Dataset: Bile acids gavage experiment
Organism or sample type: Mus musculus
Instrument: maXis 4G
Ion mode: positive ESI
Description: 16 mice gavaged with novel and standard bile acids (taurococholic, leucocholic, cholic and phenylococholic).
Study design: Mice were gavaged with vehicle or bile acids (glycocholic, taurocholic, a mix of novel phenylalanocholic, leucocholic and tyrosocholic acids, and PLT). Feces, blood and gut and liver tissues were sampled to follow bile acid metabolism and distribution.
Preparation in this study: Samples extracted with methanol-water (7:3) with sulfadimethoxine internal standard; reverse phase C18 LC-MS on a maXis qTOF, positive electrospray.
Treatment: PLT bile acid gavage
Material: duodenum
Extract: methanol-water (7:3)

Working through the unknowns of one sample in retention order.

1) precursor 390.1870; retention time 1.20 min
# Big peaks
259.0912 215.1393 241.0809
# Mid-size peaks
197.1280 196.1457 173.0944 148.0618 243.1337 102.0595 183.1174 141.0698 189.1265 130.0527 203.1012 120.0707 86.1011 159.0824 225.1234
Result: Low-mass fragments fit 141.0698 C11H9+.

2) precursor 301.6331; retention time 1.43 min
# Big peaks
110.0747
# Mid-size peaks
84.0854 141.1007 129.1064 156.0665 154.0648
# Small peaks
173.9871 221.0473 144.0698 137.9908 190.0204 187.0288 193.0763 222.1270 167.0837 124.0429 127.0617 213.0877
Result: Unassigned.

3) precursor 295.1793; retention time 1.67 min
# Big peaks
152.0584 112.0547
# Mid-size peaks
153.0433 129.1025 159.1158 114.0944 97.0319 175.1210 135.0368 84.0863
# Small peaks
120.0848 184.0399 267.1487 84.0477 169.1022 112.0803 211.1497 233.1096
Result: Low-mass fragments fit 129.1025 C6H13N2O+.
